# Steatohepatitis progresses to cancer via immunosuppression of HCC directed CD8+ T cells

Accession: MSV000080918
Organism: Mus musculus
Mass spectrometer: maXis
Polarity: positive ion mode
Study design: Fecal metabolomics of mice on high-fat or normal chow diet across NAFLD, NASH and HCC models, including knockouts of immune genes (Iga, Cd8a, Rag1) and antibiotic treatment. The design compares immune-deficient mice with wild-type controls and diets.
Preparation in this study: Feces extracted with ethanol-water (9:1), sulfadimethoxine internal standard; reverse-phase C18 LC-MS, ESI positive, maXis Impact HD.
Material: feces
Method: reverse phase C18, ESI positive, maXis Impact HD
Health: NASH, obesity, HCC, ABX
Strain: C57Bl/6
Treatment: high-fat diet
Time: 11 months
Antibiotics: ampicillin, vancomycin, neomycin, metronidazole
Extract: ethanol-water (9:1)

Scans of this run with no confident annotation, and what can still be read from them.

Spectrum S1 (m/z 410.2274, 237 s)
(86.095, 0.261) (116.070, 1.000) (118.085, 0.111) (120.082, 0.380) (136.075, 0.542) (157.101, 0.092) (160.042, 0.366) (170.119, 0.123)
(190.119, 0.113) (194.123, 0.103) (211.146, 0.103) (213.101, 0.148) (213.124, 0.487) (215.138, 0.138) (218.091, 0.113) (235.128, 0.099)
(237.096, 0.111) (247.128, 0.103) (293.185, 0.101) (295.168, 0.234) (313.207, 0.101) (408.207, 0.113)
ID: By mass alone: 118.085 C5H12NO2+, 116.070 C5H10NO2+, 86.095 C5H12N+.

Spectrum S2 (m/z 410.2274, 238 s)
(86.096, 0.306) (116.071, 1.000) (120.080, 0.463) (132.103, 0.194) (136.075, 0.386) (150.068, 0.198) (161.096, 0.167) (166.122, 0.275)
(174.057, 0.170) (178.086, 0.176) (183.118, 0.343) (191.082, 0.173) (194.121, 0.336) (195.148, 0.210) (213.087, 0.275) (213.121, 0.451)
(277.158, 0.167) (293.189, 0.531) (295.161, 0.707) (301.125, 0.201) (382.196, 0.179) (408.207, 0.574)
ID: Losses from the precursor: C2H4 to 382.196. By mass alone: 116.071 C5H10NO2+, 86.096 C5H12N+.

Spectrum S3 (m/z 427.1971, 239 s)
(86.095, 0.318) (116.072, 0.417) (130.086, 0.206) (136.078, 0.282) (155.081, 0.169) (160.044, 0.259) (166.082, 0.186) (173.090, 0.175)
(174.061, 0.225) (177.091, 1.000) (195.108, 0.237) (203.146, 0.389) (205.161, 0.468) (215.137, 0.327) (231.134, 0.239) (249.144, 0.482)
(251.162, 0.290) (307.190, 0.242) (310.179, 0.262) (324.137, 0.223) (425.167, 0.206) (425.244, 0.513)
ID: By mass alone: 116.072 C5H10NO2+, 86.095 C5H12N+.

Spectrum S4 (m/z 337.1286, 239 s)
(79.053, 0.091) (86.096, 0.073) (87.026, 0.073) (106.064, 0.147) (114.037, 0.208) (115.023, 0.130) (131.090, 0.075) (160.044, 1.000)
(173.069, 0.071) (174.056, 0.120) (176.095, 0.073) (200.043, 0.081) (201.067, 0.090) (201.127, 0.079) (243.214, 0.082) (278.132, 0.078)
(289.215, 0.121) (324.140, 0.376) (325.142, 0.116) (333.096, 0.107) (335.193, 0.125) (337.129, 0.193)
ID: By mass alone: 86.096 C5H12N+.

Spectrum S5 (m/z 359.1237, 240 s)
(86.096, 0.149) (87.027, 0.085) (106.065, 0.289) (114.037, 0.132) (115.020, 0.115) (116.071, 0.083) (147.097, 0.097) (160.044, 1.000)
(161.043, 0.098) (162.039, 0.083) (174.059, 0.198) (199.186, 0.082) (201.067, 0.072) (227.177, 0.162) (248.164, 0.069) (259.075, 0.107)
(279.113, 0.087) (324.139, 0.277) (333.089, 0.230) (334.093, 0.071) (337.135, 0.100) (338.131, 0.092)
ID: By mass alone: 116.071 C5H10NO2+, 86.096 C5H12N+.

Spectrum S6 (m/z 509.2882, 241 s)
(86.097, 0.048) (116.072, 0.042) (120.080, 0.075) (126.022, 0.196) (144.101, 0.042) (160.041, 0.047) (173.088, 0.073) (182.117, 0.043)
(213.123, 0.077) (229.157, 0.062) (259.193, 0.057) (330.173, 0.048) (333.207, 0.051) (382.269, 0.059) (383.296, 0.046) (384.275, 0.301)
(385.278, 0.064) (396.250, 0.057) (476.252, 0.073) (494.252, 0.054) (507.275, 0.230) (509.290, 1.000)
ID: Ion C23H45N2O8S+, likely [M+H]+ of C23H44N2O8S; structure open. (p = 0.86).
Fragment ions: 86.097 = C5H12N+ | 116.072 = C5H10NO2+ | 120.080 = C8H10N+ | 126.022 = C2H8NO3S+ | 144.101 = C7H14NO2+ | 160.041 = C9H6NO2+ | 182.117 = C10H16NO2+ | 213.123 = C10H17N2O3+ | 259.193 = C14H27O4+ | 330.173 = C16H28NO4S+ | 384.275 = C21H38NO5+ | 509.290 = precursor
Chance of each structure for C23H44N2O8S [M+H]+: C[N+](C)(C)CC(CC(=O)[O-])OC(=O)CCCCCCCCCCCCC(=O)NCCS(=O)(=O)O (in silico), p=0.21 | other, p=0.79

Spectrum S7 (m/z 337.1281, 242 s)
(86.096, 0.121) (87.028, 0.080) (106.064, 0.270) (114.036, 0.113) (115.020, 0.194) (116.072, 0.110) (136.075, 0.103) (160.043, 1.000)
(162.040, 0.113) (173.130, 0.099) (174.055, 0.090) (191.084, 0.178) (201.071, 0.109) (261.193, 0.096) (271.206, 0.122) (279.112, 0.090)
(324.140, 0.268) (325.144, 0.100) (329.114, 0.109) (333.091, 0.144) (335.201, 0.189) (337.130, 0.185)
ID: By mass alone: 116.072 C5H10NO2+, 86.096 C5H12N+.

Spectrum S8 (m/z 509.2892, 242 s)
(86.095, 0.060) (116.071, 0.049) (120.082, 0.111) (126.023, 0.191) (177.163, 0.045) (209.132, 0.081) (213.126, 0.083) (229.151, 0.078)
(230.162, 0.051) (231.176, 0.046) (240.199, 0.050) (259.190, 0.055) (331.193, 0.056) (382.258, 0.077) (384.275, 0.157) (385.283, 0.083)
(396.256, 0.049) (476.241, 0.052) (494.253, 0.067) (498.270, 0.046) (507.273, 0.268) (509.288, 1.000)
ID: Ion C23H45N2O8S+, likely [M+H]+ of C23H44N2O8S; structure open. A better scan would help confirm this. (p = 0.84).
Fragment ions: 86.095 = C5H12N+ | 116.071 = C5H10NO2+ | 120.082 = C8H10N+ | 126.023 = C2H8NO3S+ | 177.163 = C13H21+ | 213.126 = C15H17O+ | 259.190 = C14H27O4+ | 382.258 = C21H36NO5+ | 384.275 = C21H38NO5+ | 509.288 = precursor
Chance of each structure for C23H44N2O8S [M+H]+: C[N+](C)(C)CC(CC(=O)[O-])OC(=O)CCCCCCCCCCCCC(=O)NCCS(=O)(=O)O (in silico), p=0.17 | other, p=0.83

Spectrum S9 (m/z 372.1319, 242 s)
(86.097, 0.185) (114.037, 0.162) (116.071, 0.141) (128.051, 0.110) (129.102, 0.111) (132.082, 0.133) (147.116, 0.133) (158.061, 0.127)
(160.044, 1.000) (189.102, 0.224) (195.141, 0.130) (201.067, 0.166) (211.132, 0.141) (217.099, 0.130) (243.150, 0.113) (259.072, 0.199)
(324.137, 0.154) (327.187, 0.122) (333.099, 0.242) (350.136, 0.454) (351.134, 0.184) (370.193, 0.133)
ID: By mass alone: 132.082 C9H10N+, 116.071 C5H10NO2+, 86.097 C5H12N+.

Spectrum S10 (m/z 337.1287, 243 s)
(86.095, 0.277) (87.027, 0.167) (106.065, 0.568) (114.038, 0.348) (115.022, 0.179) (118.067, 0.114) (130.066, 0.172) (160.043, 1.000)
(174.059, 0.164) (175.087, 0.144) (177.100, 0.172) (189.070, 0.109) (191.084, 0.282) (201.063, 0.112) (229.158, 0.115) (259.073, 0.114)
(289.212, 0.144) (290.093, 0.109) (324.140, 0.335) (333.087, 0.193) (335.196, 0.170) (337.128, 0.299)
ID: By mass alone: 130.066 C9H8N+, 86.095 C5H12N+.

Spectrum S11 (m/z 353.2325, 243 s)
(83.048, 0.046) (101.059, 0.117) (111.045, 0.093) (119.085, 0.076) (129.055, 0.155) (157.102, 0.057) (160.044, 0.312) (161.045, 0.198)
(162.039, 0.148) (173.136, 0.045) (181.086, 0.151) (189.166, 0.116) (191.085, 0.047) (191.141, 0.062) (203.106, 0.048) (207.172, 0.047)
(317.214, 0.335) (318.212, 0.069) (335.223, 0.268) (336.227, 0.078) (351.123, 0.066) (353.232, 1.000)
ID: Losses from the precursor: H2O to 335.223, 2 H2O to 317.214, C6H10O4 to 207.172.

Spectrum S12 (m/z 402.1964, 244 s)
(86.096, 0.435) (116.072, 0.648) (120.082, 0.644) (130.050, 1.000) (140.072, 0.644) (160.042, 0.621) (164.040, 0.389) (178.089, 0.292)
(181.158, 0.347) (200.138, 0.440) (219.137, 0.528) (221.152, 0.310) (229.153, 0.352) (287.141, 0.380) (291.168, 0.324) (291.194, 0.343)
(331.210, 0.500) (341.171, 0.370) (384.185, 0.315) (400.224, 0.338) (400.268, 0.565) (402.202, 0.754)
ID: Losses from the precursor: H2O to 384.185. By mass alone: 120.082 C8H10N+, 116.072 C5H10NO2+, 86.096 C5H12N+.

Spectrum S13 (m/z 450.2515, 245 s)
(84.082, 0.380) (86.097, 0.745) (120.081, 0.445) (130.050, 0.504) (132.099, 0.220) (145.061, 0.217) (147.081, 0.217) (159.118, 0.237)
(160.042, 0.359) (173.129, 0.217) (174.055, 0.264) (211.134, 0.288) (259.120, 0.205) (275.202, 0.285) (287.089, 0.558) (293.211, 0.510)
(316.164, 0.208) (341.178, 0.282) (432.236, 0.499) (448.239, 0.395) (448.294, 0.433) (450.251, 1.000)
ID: By mass alone: 159.118 C12H15+, 86.097 C5H12N+, 84.082 C5H10N+.

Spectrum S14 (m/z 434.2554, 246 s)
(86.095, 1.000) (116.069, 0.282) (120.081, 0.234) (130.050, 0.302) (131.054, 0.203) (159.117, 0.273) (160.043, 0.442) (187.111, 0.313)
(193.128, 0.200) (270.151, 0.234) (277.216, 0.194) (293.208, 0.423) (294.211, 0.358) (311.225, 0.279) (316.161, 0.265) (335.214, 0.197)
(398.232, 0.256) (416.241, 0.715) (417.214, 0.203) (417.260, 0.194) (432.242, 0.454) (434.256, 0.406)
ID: Losses from the precursor: 2 H2O to 398.232. By mass alone: 86.095 C5H12N+.

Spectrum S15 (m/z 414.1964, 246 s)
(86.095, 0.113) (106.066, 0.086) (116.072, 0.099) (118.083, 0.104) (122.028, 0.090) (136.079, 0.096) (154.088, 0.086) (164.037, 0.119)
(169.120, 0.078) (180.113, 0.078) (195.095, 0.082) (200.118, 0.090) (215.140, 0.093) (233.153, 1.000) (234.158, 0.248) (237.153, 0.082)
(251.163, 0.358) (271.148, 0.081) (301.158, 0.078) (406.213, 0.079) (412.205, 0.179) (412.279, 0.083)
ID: Best ion formula, uncertain: C20H32NO6S+. A better scan would help confirm this. (p = 0.65).
Fragment ions: 106.066 = C7H8N+ | 116.072 = C5H10NO2+ | 122.028 = C3H8NO2S+ | 136.079 = C5H14NOS+ | 154.088 = C8H12NO2+ | 164.037 = C5H10NO3S+ | 233.153 = C15H21O2+ | 237.153 = C11H25O3S+ | 251.163 = C15H23O3+
